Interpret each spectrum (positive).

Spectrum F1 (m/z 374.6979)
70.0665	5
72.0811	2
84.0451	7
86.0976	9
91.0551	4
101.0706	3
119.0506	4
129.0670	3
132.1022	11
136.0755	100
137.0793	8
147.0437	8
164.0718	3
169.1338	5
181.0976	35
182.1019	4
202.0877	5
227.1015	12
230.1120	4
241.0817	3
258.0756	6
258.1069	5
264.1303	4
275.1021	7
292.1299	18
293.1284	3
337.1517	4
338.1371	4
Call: Low-mass fragments fit 169.1338 C9H17N2O+, 136.0755 C8H10NO+, 132.1022 C6H14NO2+. No formula scored well. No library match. Retention 3.8 min.

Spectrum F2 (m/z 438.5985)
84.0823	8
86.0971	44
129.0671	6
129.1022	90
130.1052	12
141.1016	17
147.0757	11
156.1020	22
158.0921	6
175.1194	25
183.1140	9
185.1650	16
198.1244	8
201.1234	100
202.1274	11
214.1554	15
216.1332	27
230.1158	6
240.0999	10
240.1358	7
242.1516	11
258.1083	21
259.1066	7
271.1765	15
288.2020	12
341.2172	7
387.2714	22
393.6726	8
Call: Low-mass fragments fit 156.1020 C8H14NO2+, 129.1022 C6H13N2O+, 86.0971 C5H12N+. No formula scored well. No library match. Retention 3.8 min.

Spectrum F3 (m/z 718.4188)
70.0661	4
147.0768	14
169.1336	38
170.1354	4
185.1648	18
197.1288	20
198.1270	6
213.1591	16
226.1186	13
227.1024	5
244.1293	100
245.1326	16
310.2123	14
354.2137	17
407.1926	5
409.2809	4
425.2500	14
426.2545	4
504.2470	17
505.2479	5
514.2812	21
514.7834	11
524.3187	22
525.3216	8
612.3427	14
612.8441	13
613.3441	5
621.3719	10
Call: Low-mass fragments fit 169.1336 C9H17N2O+, 147.0768 C5H11N2O3+. No formula scored well. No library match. Retention 3.8 min.

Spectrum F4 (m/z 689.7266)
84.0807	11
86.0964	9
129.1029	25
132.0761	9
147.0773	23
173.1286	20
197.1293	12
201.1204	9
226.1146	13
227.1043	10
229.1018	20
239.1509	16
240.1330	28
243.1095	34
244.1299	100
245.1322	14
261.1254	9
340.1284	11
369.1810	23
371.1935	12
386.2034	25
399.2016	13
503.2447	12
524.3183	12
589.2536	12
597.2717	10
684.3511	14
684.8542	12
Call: Low-mass fragments fit 173.1286 C8H17N2O2+, 129.1029 C6H13N2O+, 86.0964 C5H12N+, 84.0807 C5H10N+. No formula scored well. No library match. Retention 3.8 min.

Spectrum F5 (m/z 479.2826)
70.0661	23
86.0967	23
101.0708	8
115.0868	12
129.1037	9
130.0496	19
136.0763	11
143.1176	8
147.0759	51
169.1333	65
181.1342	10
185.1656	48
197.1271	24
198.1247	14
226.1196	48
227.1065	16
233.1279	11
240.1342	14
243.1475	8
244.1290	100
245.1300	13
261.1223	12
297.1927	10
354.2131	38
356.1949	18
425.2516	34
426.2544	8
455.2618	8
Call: Losses from the precursor: 3 H2O to 425.2516. Low-mass fragments fit 136.0763 C8H10NO+, 130.0496 C5H8NO3+, 115.0868 C5H11N2O+, 101.0708 C4H9N2O+, 86.0967 C5H12N+. No formula scored well. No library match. Retention 3.8 min.

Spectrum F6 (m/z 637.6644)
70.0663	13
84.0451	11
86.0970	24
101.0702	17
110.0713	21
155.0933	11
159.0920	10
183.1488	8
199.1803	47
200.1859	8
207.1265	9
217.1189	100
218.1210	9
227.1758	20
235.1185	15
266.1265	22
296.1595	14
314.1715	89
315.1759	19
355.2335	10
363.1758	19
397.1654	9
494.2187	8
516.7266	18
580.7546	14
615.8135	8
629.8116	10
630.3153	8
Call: Low-mass fragments fit 159.0920 C10H11N2+, 155.0933 C6H11N4O+, 110.0713 C5H8N3+, 86.0970 C5H12N+. No formula scored well. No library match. Retention 3.9 min.

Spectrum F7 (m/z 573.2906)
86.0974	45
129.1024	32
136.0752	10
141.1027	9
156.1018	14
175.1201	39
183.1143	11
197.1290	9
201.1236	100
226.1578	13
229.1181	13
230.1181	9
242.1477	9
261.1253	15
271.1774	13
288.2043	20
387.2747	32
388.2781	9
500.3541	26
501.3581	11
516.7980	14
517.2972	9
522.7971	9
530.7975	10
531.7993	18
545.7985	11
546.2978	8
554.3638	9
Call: Low-mass fragments fit 156.1018 C8H14NO2+, 141.1027 C7H13N2O+, 129.1024 C6H13N2O+. No formula scored well. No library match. Retention 3.9 min.

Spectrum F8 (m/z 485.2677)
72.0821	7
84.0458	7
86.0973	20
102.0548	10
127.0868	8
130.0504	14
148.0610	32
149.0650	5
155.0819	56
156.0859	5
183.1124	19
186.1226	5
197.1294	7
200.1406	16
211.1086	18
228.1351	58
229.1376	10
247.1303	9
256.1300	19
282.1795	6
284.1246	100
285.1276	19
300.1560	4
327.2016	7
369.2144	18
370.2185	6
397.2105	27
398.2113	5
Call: Low-mass fragments fit 155.0819 C7H11N2O2+, 148.0610 C5H10NO4+, 130.0504 C5H8NO3+, 127.0868 C6H11N2O+, 102.0548 C4H8NO2+. No formula scored well. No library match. Retention 3.9 min.

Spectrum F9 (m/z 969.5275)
228.1348	17	C10H18N3O3+
284.1246	30	C12H18N3O5+
285.1316	4
327.2024	9
369.2154	11	C18H25N8O+
383.1918	4
397.2102	41	C19H25N8O2+
398.2138	7
468.2833	6
496.2777	23
497.2816	6
593.2919	3
610.3217	14
611.3227	4
624.3376	3
625.3245	4
643.3310	100
644.3348	34
645.3342	6
706.3790	4
723.4059	25
724.4099	9
725.4125	3
742.3998	10
743.4050	3
822.4773	12
823.4742	6	C42H63N8O9+
969.5272	56	C43H73N10O15+ (precursor)
Call: Tentatively CCC(C)C(NC(=O)C(CCC(=O)O)NC(=O)CNC(=O)C1CCCN1C(=O)C(NC(=O)C(CC(N)=O)NC(=O)C(N)CC(C)C)C(C)C)C(=O)NC(C(=O)NC(CCC(=O)O)C(=O)O)C(C)C or a related isomer (C43H72N10O15, [M+H]+). Estimated probability 0.51. Retention 3.9 min.

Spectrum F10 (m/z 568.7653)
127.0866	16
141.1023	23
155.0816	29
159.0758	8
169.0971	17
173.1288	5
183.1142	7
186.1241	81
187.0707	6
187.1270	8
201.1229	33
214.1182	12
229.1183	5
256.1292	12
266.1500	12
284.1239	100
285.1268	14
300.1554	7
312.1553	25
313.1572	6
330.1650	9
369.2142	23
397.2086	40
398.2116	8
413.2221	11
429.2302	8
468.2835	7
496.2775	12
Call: Low-mass fragments fit 173.1288 C8H17N2O2+, 169.0971 C8H13N2O2+, 155.0816 C7H11N2O2+, 141.1023 C7H13N2O+, 127.0866 C6H11N2O+. No formula scored well. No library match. Retention 4.0 min.

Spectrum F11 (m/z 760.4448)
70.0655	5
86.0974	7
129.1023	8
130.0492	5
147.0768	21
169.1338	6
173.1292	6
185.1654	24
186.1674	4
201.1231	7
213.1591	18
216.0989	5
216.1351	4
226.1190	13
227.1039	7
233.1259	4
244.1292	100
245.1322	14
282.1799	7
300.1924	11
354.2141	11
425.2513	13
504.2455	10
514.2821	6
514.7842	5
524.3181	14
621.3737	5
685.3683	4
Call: Low-mass fragments fit 173.1292 C8H17N2O2+, 169.1338 C9H17N2O+, 147.0768 C5H11N2O3+, 129.1023 C6H13N2O+, 70.0655 C4H8N+. No formula scored well. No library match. Retention 4.0 min.

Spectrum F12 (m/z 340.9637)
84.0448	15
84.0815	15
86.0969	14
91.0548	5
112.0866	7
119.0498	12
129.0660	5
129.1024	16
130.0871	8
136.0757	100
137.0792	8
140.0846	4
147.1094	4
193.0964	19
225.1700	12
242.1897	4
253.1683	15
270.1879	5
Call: Low-mass fragments fit 136.0757 C8H10NO+, 129.1024 C6H13N2O+, 86.0969 C5H12N+, 84.0448 C4H6NO+. No formula scored well. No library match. Retention 4.1 min.

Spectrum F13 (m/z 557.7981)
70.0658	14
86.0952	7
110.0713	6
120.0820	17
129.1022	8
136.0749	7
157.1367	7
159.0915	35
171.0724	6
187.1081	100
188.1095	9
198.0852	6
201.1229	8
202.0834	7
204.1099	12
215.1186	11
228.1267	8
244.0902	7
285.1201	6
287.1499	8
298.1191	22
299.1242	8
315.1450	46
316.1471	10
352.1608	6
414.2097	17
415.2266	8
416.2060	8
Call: Low-mass fragments fit 159.0915 C10H11N2+, 129.1022 C6H13N2O+, 110.0713 C5H8N3+. No formula scored well. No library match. Retention 4.1 min.

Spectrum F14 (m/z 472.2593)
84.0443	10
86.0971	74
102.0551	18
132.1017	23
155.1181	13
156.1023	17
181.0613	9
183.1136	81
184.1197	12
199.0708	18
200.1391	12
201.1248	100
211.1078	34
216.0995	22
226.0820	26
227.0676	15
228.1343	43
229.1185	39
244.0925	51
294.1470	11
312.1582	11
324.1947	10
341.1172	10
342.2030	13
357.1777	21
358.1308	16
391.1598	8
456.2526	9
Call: Low-mass fragments fit 156.1023 C8H14NO2+, 155.1181 C8H15N2O+, 132.1017 C6H14NO2+, 102.0551 C4H8NO2+, 86.0971 C5H12N+, 84.0443 C4H6NO+. No formula scored well. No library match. Retention 4.1 min.

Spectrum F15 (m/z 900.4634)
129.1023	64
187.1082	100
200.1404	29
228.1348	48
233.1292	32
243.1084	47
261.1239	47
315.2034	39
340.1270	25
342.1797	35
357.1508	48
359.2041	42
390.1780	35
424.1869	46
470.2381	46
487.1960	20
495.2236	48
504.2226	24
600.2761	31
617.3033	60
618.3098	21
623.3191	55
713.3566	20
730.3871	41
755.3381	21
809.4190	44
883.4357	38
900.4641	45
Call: Losses from the precursor: NH3 to 883.4357. Low-mass fragments fit 129.1023 C6H13N2O+. No formula scored well. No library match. Retention 4.2 min.

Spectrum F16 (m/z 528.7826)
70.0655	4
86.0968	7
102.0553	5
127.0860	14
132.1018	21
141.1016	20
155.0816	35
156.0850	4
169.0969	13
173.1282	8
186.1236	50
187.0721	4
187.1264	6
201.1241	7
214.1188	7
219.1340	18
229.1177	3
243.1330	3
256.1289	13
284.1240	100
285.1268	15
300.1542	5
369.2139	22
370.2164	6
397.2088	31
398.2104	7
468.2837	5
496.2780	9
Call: Low-mass fragments fit 155.0816 C7H11N2O2+, 132.1018 C6H14NO2+, 102.0553 C4H8NO2+, 86.0968 C5H12N+. No formula scored well. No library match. Retention 4.2 min.

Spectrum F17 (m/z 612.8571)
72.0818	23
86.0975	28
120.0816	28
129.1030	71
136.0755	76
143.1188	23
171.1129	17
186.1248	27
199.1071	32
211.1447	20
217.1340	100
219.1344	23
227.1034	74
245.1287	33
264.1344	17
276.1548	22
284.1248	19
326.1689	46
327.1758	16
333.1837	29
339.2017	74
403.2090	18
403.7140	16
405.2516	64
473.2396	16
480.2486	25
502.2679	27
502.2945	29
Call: Low-mass fragments fit 171.1129 C8H15N2O2+, 136.0755 C8H10NO+, 129.1030 C6H13N2O+. No formula scored well. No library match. Retention 4.2 min.

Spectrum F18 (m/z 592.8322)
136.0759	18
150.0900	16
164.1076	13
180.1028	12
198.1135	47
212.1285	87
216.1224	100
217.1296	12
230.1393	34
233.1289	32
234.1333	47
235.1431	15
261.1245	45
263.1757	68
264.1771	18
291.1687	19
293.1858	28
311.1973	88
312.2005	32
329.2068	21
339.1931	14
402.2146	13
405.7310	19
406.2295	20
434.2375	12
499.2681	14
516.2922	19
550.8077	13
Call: Low-mass fragments fit 164.1076 C10H14NO+, 136.0759 C8H10NO+. No formula scored well. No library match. Retention 4.2 min.

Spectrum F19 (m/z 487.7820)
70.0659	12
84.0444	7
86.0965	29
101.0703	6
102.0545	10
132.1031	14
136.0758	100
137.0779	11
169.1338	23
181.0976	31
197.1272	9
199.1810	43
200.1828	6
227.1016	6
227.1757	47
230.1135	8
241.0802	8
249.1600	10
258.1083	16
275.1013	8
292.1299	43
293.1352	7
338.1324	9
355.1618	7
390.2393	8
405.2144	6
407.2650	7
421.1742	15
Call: Low-mass fragments fit 169.1338 C9H17N2O+, 136.0758 C8H10NO+, 86.0965 C5H12N+, 84.0444 C4H6NO+. No formula scored well. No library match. Retention 4.3 min.

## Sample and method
Source given for the study: food metagenome
Mass spectrometer: maXis
This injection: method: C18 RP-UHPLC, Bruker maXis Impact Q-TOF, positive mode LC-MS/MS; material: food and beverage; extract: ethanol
Data set: Global Foodomics dataset 3500
Tags: food
MassIVE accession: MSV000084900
